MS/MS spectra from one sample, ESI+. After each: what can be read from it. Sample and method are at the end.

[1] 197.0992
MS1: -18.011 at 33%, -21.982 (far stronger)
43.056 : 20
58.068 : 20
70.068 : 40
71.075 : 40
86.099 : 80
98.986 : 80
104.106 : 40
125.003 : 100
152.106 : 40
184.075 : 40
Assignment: Fragments with one fitting formula: 86.099 C5H12N+. Retention time: 8.2 min.

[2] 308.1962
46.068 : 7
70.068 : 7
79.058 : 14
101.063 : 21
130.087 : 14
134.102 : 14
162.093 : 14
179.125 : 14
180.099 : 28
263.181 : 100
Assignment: No annotation. Retention time: 8.2 min.

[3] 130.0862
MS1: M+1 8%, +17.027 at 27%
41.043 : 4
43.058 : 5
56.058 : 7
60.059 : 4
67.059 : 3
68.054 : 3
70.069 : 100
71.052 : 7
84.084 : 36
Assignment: Best ion formula, uncertain: C6H12NO2+. This spectrum alone may not be enough to confirm it. Much of the strong signal is not assigned to this ion. Retention time: 8.2 min.

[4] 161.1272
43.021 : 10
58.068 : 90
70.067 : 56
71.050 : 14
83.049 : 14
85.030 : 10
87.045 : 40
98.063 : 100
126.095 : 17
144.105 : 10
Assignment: The ion is C7H17N2O2+. Much of the strong signal is not assigned to this ion. Retention time: 8.2 min.

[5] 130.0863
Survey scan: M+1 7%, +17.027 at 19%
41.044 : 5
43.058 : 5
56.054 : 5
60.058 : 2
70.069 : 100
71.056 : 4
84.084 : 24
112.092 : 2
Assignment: Best ion formula, uncertain: C6H12NO2+. This spectrum alone may not be enough to confirm it. Much of the strong signal is not assigned to this ion. Retention time: 8.3 min.

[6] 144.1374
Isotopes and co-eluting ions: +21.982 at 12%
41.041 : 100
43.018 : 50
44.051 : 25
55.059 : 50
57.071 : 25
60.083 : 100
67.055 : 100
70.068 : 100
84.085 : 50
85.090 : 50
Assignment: The ion is C8H18NO+. Much of the strong signal is not assigned to this ion. Retention time: 8.3 min.

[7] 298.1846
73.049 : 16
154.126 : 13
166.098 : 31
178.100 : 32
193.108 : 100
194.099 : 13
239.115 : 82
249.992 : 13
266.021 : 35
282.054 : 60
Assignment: Best ion formula, uncertain: C13H24N5O3+. This scan alone may not settle the call. Retention time: 8.5 min.

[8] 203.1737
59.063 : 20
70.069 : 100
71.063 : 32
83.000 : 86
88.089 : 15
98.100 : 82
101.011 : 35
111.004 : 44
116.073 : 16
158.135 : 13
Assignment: No annotation. Retention time: 8.5 min.

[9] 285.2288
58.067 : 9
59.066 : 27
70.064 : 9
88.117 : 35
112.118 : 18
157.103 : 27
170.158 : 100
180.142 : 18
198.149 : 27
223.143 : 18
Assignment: Fragments with one fitting formula: 70.064 C4H8N+, 58.067 C3H8N+. Retention time: 8.5 min.

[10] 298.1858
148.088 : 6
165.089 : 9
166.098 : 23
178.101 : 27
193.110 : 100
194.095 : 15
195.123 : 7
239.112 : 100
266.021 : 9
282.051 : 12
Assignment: Tentative formulas, best first: C12H28NO7+ 0.27. Retention time: 8.5 min.

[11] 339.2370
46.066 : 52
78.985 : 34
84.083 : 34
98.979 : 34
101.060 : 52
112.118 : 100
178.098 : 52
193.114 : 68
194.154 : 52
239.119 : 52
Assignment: Fragments with one fitting formula: 84.083 C5H10N+, 46.066 C2H8N+. Possible markers: 84.083 (lysine or pipecolate immonium). Retention time: 8.5 min.

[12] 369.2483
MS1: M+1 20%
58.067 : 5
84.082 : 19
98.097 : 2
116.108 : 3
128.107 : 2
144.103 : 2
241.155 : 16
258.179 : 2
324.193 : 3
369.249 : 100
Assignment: Best ion formula, uncertain: C18H33N4O4+. Estimated probability 0.81. Retention time: 8.5 min.
Annotated peaks: 58.067 = C3H8N+ | 84.082 = C5H10N+ | 98.097 = C6H12N+ | 116.108 = C6H14NO+ | 128.107 = C7H14NO+ | 144.103 = C7H14NO2+ | 241.155 = C12H21N2O3+ | 324.193 = C16H26N3O4+ (C2H7N lost) | 369.249 = C18H33N4O4+ (precursor)

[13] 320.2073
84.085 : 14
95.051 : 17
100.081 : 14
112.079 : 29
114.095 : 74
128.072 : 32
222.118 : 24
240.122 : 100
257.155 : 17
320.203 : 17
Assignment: Fragments with one fitting formula: 95.051 C6H7O+. The spectrum may be mixed. Retention time: 8.5 min.

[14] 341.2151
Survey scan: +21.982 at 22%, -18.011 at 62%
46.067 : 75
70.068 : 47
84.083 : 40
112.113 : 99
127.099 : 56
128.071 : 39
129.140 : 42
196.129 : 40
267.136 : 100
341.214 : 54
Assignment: Fragments with one fitting formula: 129.140 C7H17N2+, 112.113 C7H14N+, 84.083 C5H10N+, 46.067 C2H8N+. Possible markers: 84.083 (lysine or pipecolate immonium). Retention time: 8.6 min.

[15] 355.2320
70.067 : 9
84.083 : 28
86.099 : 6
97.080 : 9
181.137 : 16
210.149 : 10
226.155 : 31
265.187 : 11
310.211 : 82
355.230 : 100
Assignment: Fragments with one fitting formula: 86.099 C5H12N+, 84.083 C5H10N+, 70.067 C4H8N+. Possible markers: 84.083 (lysine or pipecolate immonium). Retention time: 8.6 min.

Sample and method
Source: Haliotis discus hannai
Acquired on: ABI Sciex 5600 TripleTOF
Study design: Juvenile Pacific abalone were acclimated at 10 °C or 30 °C for 62 days, then exposed to acute 31 °C heat stress. Hepatopancreas metabolomes were compared before and after heat exposure to study metabolic adaptation to heat.
Method: positive ion mode, HILIC
Acclimation: 30 °C for 62 days
Treatment: 31 °C acute heat for 3 hours
Material: hepatopancreas
Sample: heat exposure: group H exposure to 31°C for 3hours
Data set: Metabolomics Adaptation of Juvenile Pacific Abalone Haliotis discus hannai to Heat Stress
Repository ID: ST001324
